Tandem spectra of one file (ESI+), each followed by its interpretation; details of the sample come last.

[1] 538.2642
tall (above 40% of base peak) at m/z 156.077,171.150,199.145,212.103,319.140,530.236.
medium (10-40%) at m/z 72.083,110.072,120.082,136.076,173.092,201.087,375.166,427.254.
Fragments with one fitting formula: 173.092 C7H13N2O3+, 156.077 C6H10N3O2+, 110.072 C5H8N3+. Commonly read as 110.072 (histidine immonium), though other structures fit. Elutes at 3.2 min.

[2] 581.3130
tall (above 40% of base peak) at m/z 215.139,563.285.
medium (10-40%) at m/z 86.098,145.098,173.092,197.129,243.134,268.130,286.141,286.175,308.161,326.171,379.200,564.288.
Fragments with one fitting formula: 173.092 C7H13N2O3+, 145.098 C6H13N2O2+. Elutes at 3.2 min.

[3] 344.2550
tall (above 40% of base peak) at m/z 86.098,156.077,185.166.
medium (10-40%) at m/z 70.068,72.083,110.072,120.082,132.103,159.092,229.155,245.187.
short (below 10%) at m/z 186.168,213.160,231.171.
C17H34N3O4+; most likely C17H33N3O4 as [M+H]+. No structure assigned. Elutes at 3.2 min.

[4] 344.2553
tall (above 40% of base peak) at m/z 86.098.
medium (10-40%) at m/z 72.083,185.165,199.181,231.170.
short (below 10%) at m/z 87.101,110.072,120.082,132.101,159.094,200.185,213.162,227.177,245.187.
Composition C17H34N3O4+; not identified further. Some main peaks are unassigned, so the spectrum may be mixed. Elutes at 3.2 min.

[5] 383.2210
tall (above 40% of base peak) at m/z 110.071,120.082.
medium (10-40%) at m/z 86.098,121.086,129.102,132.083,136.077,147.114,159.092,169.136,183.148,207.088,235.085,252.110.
Fragments with one fitting formula: 159.092 C10H11N2+, 147.114 C6H15N2O2+, 110.071 C5H8N3+. Commonly read as 159.092 (tryptophan immonium), 110.071 (histidine immonium), though other structures fit. Elutes at 3.3 min.

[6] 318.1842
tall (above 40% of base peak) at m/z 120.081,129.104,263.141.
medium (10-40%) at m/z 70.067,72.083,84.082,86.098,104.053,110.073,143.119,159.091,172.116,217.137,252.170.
Fragments with one fitting formula: 143.119 C7H15N2O+. Elutes at 3.3 min.

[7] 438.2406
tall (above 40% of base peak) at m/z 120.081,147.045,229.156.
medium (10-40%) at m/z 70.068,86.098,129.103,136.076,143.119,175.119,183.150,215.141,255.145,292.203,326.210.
[M+H]+ of C25H31N3O4; a weak lead is Dicoumaroyl Spermidine, O=C(C=Cc1ccc(O)cc1)NCCCCNCCCNC(=O)C=Cc1ccc(O)cc1 or something close to it. A better scan would help confirm this. Elutes at 3.3 min.
Chance of each structure for C25H31N3O4 [M+H]+: 0.34 Dicoumaroyl Spermidine, O=C(C=Cc1ccc(O)cc1)NCCCCNCCCNC(=O)C=Cc1ccc(O)cc1 | 0.66 other

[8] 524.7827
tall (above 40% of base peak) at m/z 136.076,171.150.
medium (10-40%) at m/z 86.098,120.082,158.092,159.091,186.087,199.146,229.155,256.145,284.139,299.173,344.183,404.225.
Fragments with one fitting formula: 158.092 C6H12N3O2+. Elutes at 3.3 min.

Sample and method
Sample origin: Mus musculus
Instrument: impact
Method: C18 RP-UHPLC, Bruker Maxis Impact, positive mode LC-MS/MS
